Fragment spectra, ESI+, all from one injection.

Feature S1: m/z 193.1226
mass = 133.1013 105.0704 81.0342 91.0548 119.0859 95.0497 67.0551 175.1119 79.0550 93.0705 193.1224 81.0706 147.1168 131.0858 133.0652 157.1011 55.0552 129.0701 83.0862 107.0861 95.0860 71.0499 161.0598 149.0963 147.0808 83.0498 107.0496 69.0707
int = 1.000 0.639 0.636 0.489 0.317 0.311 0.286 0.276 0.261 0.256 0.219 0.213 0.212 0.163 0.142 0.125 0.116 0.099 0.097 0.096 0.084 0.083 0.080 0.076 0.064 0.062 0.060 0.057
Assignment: Tentative composition C12H17O2+. The call may need more than this one scan. CE 27.5.
Annotated peaks: 55.0552: C4H7+ loss of C8H10O2; 67.0551: C5H7+ loss of C7H10O2; 69.0707: C5H9+ loss of C7H8O2; 71.0499: C4H7O+ loss of C8H10O; 79.0550: C6H7+ loss of C6H10O2; 81.0342: C5H5O+ loss of C7H12O; 81.0706: C6H9+ loss of C6H8O2; 83.0498: C5H7O+ loss of C7H10O; 83.0862: C6H11+ loss of C6H6O2; 91.0548: C7H7+ loss of C5H10O2; 93.0705: C7H9+ loss of C5H8O2; 95.0497: C6H7O+ loss of C6H10O; 95.0860: C7H11+ loss of C5H6O2; 105.0704: C8H9+ loss of C4H8O2; 107.0496: C7H7O+ loss of C5H10O; 107.0861: C8H11+ loss of C4H6O2; 119.0859: C9H11+ loss of C3H6O2; 129.0701: C10H9+ loss of C2H8O2; 131.0858: C10H11+ loss of C2H6O2; 133.0652: C9H9O+ loss of C3H8O; 133.1013: C10H13+ loss of C2H4O2; 147.0808: C10H11O+ loss of C2H6O; 147.1168: C11H15+ loss of CH2O2; 149.0963: C10H13O+ loss of C2H4O; 157.1011: C12H13+ loss of 2 H2O; 175.1119: C12H15O+ loss of H2O; 193.1224: C12H17O2+ precursor

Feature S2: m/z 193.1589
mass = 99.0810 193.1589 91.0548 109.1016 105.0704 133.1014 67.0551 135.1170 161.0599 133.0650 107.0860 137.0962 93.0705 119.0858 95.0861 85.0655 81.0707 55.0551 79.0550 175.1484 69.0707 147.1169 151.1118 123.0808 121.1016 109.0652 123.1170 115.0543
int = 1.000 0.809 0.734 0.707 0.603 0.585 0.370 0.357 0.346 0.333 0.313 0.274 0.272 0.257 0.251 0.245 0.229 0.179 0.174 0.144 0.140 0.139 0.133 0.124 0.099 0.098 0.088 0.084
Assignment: C13H21O+; most likely C13H20O as [M+H]+. No structure assigned. CE 27.5.
Possible structures for C13H20O [M+H]+ (probability): 13% Ionone, CC(=O)C=CC1C(C)=CCCC1(C)C; 13% pseudoionone, CC(=O)C=CC=C(C)CCC=C(C)C; 3% Edulan II, CC1CC=C2C(C)(C)CC=CC2(C)O1; 71% something else
Annotated peaks: 55.0551: C4H7+ loss of C9H14O; 67.0551: C5H7+ loss of C8H14O; 69.0707: C5H9+ loss of C8H12O; 79.0550: C6H7+ loss of C7H14O; 81.0707: C6H9+ loss of C7H12O; 85.0655: C5H9O+ loss of C8H12; 91.0548: C7H7+ loss of C6H14O; 93.0705: C7H9+ loss of C6H12O; 95.0861: C7H11+ loss of C6H10O; 99.0810: C6H11O+ loss of C7H10; 105.0704: C8H9+ loss of C5H12O; 107.0860: C8H11+ loss of C5H10O; 109.0652: C7H9O+ loss of C6H12; 109.1016: C8H13+ loss of C5H8O; 119.0858: C9H11+ loss of C4H10O; 121.1016: C9H13+ loss of C4H8O; 123.0808: C8H11O+ loss of C5H10; 123.1170: C9H15+ loss of C4H6O; 133.1014: C10H13+ loss of C3H8O; 135.1170: C10H15+ loss of C3H6O; 137.0962: C9H13O+ loss of C4H8; 147.1169: C11H15+ loss of C2H6O; 151.1118: C10H15O+ loss of C3H6; 175.1484: C13H19+ loss of H2O; 193.1589: C13H21O+ precursor

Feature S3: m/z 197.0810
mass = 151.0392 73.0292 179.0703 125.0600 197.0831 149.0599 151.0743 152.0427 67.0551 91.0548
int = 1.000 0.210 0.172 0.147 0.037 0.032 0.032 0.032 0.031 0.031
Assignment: [M+H]+ of C10H12O4; best candidate, uncertain: beta-Hydroxypropiovanillone, COc1cc(C(=O)CCO)ccc1O. CE 27.5.
Possible structures for C10H12O4 [M+H]+ (probability): 62% beta-Hydroxypropiovanillone, COc1cc(C(=O)CCO)ccc1O; 38% something else
Annotated peaks: 73.0292: C3H5O2+ loss of C7H8O2; 125.0600: C7H9O2+ loss of C3H4O2; 151.0392: C8H7O3+ loss of C2H6O; 179.0703: C10H11O3+ loss of H2O; 197.0831: C10H13O4+ precursor

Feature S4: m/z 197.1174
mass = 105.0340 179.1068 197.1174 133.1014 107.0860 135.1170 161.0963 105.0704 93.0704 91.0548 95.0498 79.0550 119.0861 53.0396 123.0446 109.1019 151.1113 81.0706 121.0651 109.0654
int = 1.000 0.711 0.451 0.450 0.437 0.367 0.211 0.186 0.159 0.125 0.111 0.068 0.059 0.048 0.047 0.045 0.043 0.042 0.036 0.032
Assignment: Likely Loliolide, CC1(C)CC(O)CC2(C)OC(=O)C=C12 (C11H16O3, [M+H]+). CE 27.5.
Possible structures for C11H16O3 [M+H]+ (probability): 82% Loliolide, CC1(C)CC(O)CC2(C)OC(=O)C=C12; 18% something else
Annotated peaks: 53.0396: C4H5+ loss of C7H12O3; 79.0550: C6H7+ loss of C5H10O3; 81.0706: C6H9+ loss of C5H8O3; 91.0548: C7H7+ loss of C4H10O3; 93.0704: C7H9+ loss of C4H8O3; 95.0498: C6H7O+ loss of C5H10O2; 105.0340: C7H5O+ loss of C4H12O2; 105.0704: C8H9+ loss of C3H8O3; 107.0860: C8H11+ loss of C3H6O3; 109.1019: C8H13+ loss of C3H4O3; 119.0861: C9H11+ loss of C2H6O3; 123.0446: C7H7O2+ loss of C4H10O; 133.1014: C10H13+ loss of CH2O2 + H2O; 135.1170: C10H15+ loss of CH2O3; 151.1113: C10H15O+ loss of CH2O2; 161.0963: C11H13O+ loss of 2 H2O; 179.1068: C11H15O2+ loss of H2O; 197.1174: C11H17O3+ precursor

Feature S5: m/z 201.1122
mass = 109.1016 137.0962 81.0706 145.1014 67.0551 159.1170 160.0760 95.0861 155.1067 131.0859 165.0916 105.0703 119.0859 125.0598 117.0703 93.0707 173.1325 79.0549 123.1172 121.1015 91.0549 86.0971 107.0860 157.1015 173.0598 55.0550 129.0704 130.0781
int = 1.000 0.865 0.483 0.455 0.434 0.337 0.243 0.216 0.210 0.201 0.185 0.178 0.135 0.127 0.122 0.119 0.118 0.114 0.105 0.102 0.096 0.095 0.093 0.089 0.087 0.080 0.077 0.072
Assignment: C10H17O4+; most likely C10H16O4 as [M+H]+. No structure assigned. CE 27.5.
Annotated peaks: 55.0550: C4H7+ loss of C6H10O4; 67.0551: C5H7+ loss of C5H10O4; 79.0549: C6H7+ loss of C4H10O4; 81.0706: C6H9+ loss of C4H8O4; 91.0549: C7H7+ loss of C3H10O4; 93.0707: C7H9+ loss of C3H8O4; 95.0861: C7H11+ loss of C3H6O4; 105.0703: C8H9+ loss of C2H8O4; 107.0860: C8H11+ loss of C2H6O4; 109.1016: C8H13+ loss of C2H4O4; 117.0703: C9H9+ loss of CH8O4; 119.0859: C9H11+ loss of CH6O4; 121.1015: C9H13+ loss of CH4O4; 123.1172: C9H15+ loss of CH2O4; 125.0598: C7H9O2+ loss of C3H8O2; 129.0704: C10H9+ loss of H8O4; 137.0962: C9H13O+ loss of CH2O2 + H2O; 155.1067: C9H15O2+ loss of CH2O2; 165.0916: C10H13O2+ loss of 2 H2O

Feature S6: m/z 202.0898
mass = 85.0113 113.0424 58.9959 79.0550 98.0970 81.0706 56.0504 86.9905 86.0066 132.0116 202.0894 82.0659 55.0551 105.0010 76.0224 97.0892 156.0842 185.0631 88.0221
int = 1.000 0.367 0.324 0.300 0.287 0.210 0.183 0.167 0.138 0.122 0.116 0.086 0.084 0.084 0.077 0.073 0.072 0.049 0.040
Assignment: C9H16NO2S+; most likely C9H15NO2S as [M+H]+. No structure assigned. CE 27.5.
Possible structures for C9H15NO2S [M+H]+ (probability): 14% C=CCCCC1NC(C(=O)O)CS1 (in silico); 86% something else
Annotated peaks: 55.0551: C4H7+ loss of C5H9NO2S; 56.0504: C3H6N+ loss of C6H10O2S; 58.9959: C2H3S+ loss of C7H13NO2; 76.0224: C2H6NS+ loss of C7H10O2; 79.0550: C6H7+ loss of C3H9NO2S; 81.0706: C6H9+ loss of C3H7NO2S; 82.0659: C5H8N+ loss of C4H8O2S; 85.0113: C4H5S+ loss of C5H11NO2; 86.0066: C3H4NS+ loss of C6H12O2; 86.9905: C3H3OS+ loss of C6H13NO; 88.0221: C3H6NS+ loss of C6H10O2; 98.0970: C6H12N+ loss of C3H4O2S; 105.0010: C3H5O2S+ loss of C6H11N; 113.0424: C6H9S+ loss of C3H7NO2; 132.0116: C4H6NO2S+ loss of C5H10; 156.0842: C8H14NS+ loss of CH2O2; 185.0631: C9H13O2S+ loss of NH3; 202.0894: C9H16NO2S+ precursor

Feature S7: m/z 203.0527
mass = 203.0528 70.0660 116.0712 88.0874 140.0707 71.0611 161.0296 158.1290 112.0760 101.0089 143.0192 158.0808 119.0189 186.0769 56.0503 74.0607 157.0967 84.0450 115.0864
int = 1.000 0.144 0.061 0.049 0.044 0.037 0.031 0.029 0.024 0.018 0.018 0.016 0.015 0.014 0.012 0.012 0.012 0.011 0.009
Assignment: No confident match or formula. CE 27.5.

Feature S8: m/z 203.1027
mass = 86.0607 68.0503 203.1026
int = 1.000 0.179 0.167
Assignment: [M+H]+ of C8H14N2O4; a weak lead is Hydroxyprolyl-Alanine, CC(NC(=O)C1CC(O)CN1)C(=O)O or something close to it. CE 27.5.
Possible structures for C8H14N2O4 [M+H]+ (probability): 51% Hydroxyprolyl-Alanine, CC(NC(=O)C1CC(O)CN1)C(=O)O; 49% something else
Annotated peaks: 68.0503: C4H6N+ loss of C4H9NO4; 86.0607: C4H8NO+ loss of C4H7NO3; 203.1026: C8H15N2O4+ precursor

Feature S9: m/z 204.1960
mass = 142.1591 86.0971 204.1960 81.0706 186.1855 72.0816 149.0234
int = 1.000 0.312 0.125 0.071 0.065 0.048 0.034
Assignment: C11H26NO2+; most likely C11H25NO2 as [M+H]+. No structure assigned. CE 27.5.
Annotated peaks: 72.0816: C4H10N+ loss of C7H16O2; 81.0706: C6H9+ loss of C5H17NO2; 86.0971: C5H12N+ loss of C6H14O2; 142.1591: C9H20N+ loss of C2H6O2; 186.1855: C11H24NO+ loss of H2O; 204.1960: C11H26NO2+ precursor

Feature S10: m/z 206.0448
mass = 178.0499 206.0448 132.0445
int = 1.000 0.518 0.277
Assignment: [M+H]+ of C10H7NO4; best candidate, uncertain: xanthurenic acid, O=C(O)c1cc(O)c2cccc(O)c2n1. Likely class: Quinolines and derivatives. CE 27.5.
Possible structures for C10H7NO4 [M+H]+ (probability): 67% xanthurenic acid, O=C(O)c1cc(O)c2cccc(O)c2n1; 33% something else
Annotated peaks: 132.0445: C8H6NO+ loss of C2H2O3; 178.0499: C9H8NO3+ loss of CO; 206.0448: C10H8NO4+ precursor

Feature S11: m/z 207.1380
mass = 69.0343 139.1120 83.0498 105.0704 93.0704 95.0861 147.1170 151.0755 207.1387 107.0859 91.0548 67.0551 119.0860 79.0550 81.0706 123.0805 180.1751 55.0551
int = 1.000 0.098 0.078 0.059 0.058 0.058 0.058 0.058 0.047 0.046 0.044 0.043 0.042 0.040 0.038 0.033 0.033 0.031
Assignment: C13H19O2+; most likely C13H18O2 as [M+H]+. No structure assigned. CE 27.5.
Possible structures for C13H18O2 [M+H]+ (probability): 14% alpha-3-Oxo-damascone, CC=CC(=O)C1C(C)=CC(=O)CC1(C)C; 3% CC=CC(=O)C12OC(C=C1C)CC2(C)C; 3% CC=CC(=O)C1C(C)(C)CC=C2OC21C; 80% something else
Annotated peaks: 67.0551: C5H7+ loss of C8H12O2; 69.0343: C4H5O+ loss of C9H14O; 79.0550: C6H7+ loss of C7H12O2; 83.0498: C5H7O+ loss of C8H12O; 91.0548: C7H7+ loss of C6H12O2; 93.0704: C7H9+ loss of C6H10O2; 95.0861: C7H11+ loss of C6H8O2; 105.0704: C8H9+ loss of C5H10O2; 107.0859: C8H11+ loss of C5H8O2; 119.0860: C9H11+ loss of C4H8O2; 139.1120: C9H15O+ loss of C4H4O; 147.1170: C11H15+ loss of C2H4O2; 151.0755: C9H11O2+ loss of C4H8; 207.1387: C13H19O2+ precursor

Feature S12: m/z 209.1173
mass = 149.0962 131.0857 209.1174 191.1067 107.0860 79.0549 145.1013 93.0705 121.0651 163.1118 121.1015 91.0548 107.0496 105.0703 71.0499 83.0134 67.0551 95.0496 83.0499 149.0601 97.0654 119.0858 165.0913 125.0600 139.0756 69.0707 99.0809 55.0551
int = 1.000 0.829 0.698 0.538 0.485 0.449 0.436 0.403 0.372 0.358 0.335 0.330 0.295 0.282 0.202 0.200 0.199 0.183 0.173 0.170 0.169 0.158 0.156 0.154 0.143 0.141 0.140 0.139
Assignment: [M+H-H2O]+ of C12H18O4; a weak lead is 12-hydroxyjasmonic acid, O=C(O)CC1CCC(=O)C1CC=CCCO or something close to it. CE 27.5.
Possible structures for C12H18O4 [M+H-H2O]+ (probability): 22% 12-hydroxyjasmonic acid, O=C(O)CC1CCC(=O)C1CC=CCCO; 6% 4'-hydroxyjasmonic acid, CC(O)C=CCC1C(=O)CCC1CC(=O)O; 72% something else
Annotated peaks: 55.0551: C4H7+ loss of C8H10O3; 67.0551: C5H7+ loss of C7H10O3; 69.0707: C5H9+ loss of C7H8O3; 71.0499: C4H7O+ loss of C8H10O2; 79.0549: C6H7+ loss of C6H10O3; 83.0134: C4H3O2+ loss of C8H14O; 83.0499: C5H7O+ loss of C7H10O2; 91.0548: C7H7+ loss of C5H10O3; 93.0705: C7H9+ loss of C5H8O3; 95.0496: C6H7O+ loss of C6H10O2; 97.0654: C6H9O+ loss of C6H8O2; 99.0809: C6H11O+ loss of C6H6O2; 105.0703: C8H9+ loss of C4H8O3; 107.0496: C7H7O+ loss of C5H10O2; 107.0860: C8H11+ loss of C4H6O3; 119.0858: C9H11+ loss of C3H6O3; 121.0651: C8H9O+ loss of C4H8O2; 121.1015: C9H13+ loss of C3H4O3; 125.0600: C7H9O2+ loss of C5H8O; 131.0857: C10H11+ loss of C2H6O3; 139.0756: C8H11O2+ loss of C4H6O; 145.1013: C11H13+ loss of CH2O2 + H2O; 149.0601: C9H9O2+ loss of C3H8O; 149.0962: C10H13O+ loss of C2H4O2; 163.1118: C11H15O+ loss of CH2O2; 165.0913: C10H13O2+ loss of C2H4O; 191.1067: C12H15O2+ loss of H2O; 209.1174: C12H17O3+ precursor

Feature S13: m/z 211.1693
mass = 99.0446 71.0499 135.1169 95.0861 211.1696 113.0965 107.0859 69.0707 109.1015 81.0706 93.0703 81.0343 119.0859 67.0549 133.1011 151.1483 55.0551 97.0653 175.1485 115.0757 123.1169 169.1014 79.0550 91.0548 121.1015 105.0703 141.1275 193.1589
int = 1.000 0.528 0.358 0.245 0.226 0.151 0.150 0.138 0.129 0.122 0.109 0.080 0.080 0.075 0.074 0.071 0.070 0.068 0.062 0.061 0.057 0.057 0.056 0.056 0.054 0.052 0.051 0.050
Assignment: C13H23O2+; most likely C13H22O2 as [M+H]+. No structure assigned. CE 27.5.
Annotated peaks: 55.0551: C4H7+ loss of C9H16O2; 67.0549: C5H7+ loss of C8H16O2; 69.0707: C5H9+ loss of C8H14O2; 71.0499: C4H7O+ loss of C9H16O; 79.0550: C6H7+ loss of C7H16O2; 81.0343: C5H5O+ loss of C8H18O; 81.0706: C6H9+ loss of C7H14O2; 91.0548: C7H7+ loss of C6H16O2; 93.0703: C7H9+ loss of C6H14O2; 95.0861: C7H11+ loss of C6H12O2; 97.0653: C6H9O+ loss of C7H14O; 99.0446: C5H7O2+ loss of C8H16; 105.0703: C8H9+ loss of C5H14O2; 107.0859: C8H11+ loss of C5H12O2; 109.1015: C8H13+ loss of C5H10O2; 113.0965: C7H13O+ loss of C6H10O; 115.0757: C6H11O2+ loss of C7H12; 121.1015: C9H13+ loss of C4H10O2; 123.1169: C9H15+ loss of C4H8O2; 133.1011: C10H13+ loss of C3H10O2; 135.1169: C10H15+ loss of C3H8O2; 141.1275: C9H17O+ loss of C4H6O; 151.1483: C11H19+ loss of C2H4O2; 175.1485: C13H19+ loss of 2 H2O; 193.1589: C13H21O+ loss of H2O; 211.1696: C13H23O2+ precursor

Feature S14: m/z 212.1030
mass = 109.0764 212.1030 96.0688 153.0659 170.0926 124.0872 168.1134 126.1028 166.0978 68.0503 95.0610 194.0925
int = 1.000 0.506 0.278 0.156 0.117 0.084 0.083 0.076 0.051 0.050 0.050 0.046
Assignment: Likely N-Acetyl-3-methylhistidine, CC(=O)NC(Cc1cncn1C)C(=O)O (C9H13N3O3, [M+H]+). Likely class: Carboxylic acids and derivatives. CE 27.5.
Possible structures for C9H13N3O3 [M+H]+ (probability): 71% N-Acetyl-3-methylhistidine, CC(=O)NC(Cc1cncn1C)C(=O)O; 7% N-Acetyl-1-methyl-histidine, CC(=O)NC(Cc1cn(C)cn1)C(=O)O; 22% something else
Annotated peaks: 68.0503: C4H6N+ loss of C5H8N2O3; 95.0610: C5H7N2+ from *Cc1cncn1C; 109.0764: C6H9N2+ loss of C3H5NO3; 124.0872: C6H10N3+ loss of C3H4O3; 126.1028: C6H12N3+ loss of C3H2O3; 153.0659: C7H9N2O2+ from *C(Cc1cncn1C)C(=O)O; 166.0978: C8H12N3O+ loss of CH2O2; 168.1134: C8H14N3O+ loss of CO2; 170.0926: C7H12N3O2+ loss of C2H2O; 194.0925: C9H12N3O2+ loss of H2O; 212.1030: C9H14N3O3+ precursor

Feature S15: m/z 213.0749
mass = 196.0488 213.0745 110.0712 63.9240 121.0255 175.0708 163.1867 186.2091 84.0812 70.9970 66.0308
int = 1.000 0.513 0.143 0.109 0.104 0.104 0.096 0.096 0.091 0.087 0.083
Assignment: Formula candidates: C9H10N4NaO+ (score 0.38, explains 44%). Mass differences fit NH3 to 196.0488. Small ions: 110.0712 C5H8N3+. CE 27.5.

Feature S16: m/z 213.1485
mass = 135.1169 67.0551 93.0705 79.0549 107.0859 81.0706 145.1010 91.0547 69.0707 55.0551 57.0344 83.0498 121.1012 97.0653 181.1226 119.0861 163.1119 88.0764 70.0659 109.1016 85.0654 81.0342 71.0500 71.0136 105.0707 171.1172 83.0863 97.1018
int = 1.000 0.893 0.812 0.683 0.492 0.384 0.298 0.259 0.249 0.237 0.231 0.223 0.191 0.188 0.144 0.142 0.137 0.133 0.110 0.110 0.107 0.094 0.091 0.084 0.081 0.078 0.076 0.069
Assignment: Mass differences fit CH4O to 181.1226. Small ions: 135.1169 C10H15+, 121.1012 C9H13+, 109.1016 C8H13+, 107.0859 C8H11+, 97.1018 C7H13+, 97.0653 C6H9O+, 93.0705 C7H9+, 85.0654 C5H9O+. CE 27.5.

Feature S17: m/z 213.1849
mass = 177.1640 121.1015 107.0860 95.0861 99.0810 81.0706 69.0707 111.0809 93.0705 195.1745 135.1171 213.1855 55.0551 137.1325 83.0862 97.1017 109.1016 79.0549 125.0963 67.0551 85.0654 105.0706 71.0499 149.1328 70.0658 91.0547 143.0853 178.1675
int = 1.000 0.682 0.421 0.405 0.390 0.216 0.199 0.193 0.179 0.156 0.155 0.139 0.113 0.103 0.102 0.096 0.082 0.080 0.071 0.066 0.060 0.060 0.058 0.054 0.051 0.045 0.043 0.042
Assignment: C13H25O2+; most likely C13H24O2 as [M+H]+. No structure assigned. CE 27.5.
Annotated peaks: 55.0551: C4H7+ loss of C9H18O2; 67.0551: C5H7+ loss of C8H18O2; 69.0707: C5H9+ loss of C8H16O2; 71.0499: C4H7O+ loss of C9H18O; 79.0549: C6H7+ loss of C7H18O2; 81.0706: C6H9+ loss of C7H16O2; 83.0862: C6H11+ loss of C7H14O2; 85.0654: C5H9O+ loss of C8H16O; 91.0547: C7H7+ loss of C6H18O2; 93.0705: C7H9+ loss of C6H16O2; 95.0861: C7H11+ loss of C6H14O2; 97.1017: C7H13+ loss of C6H12O2; 99.0810: C6H11O+ loss of C7H14O; 105.0706: C8H9+ loss of C5H16O2; 107.0860: C8H11+ loss of C5H14O2; 109.1016: C8H13+ loss of C5H12O2; 111.0809: C7H11O+ loss of C6H14O; 125.0963: C8H13O+ loss of C5H12O; 135.1171: C10H15+ loss of C3H10O2; 137.1325: C10H17+ loss of C3H8O2; 149.1328: C11H17+ loss of C2H8O2; 177.1640: C13H21+ loss of 2 H2O; 195.1745: C13H23O+ loss of H2O; 213.1855: C13H25O2+ precursor

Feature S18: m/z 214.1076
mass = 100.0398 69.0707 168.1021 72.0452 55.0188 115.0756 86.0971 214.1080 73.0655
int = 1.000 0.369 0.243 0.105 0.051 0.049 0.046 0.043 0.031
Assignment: Likely 2-(3-carboxypropanoylamino)-3-methylpentanoic acid, CCC(C)C(NC(=O)CCC(=O)O)C(=O)O or a close isomer (C10H17NO5, [M+H-H2O]+). CE 27.5.
Possible structures for C10H17NO5 [M+H-H2O]+ (probability): 84% 2-(3-carboxypropanoylamino)-3-methylpentanoic acid, CCC(C)C(NC(=O)CCC(=O)O)C(=O)O; 6% N-succinyl-leucine, CC(C)CC(NC(=O)CCC(=O)O)C(=O)O; 10% something else
Annotated peaks: 55.0188: C3H3O+ loss of C7H13NO3; 69.0707: C5H9+ loss of C5H7NO4; 72.0452: C3H6NO+ loss of C7H10O3; 86.0971: C5H12N+ loss of C5H4O4; 100.0398: C4H6NO2+ loss of C6H10O2; 115.0756: C6H11O2+ loss of C4H5NO2; 168.1021: C9H14NO2+ loss of CH2O2; 214.1080: C10H16NO4+ precursor

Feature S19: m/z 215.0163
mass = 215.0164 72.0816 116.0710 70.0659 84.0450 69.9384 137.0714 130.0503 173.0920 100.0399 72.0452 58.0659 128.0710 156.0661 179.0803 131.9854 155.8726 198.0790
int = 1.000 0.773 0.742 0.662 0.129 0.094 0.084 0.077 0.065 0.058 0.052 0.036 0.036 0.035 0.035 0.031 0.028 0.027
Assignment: Unknown. CE 27.5.

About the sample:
Source given for the study: Persicaria chinensis
MS platform: Q Exactive
Dataset: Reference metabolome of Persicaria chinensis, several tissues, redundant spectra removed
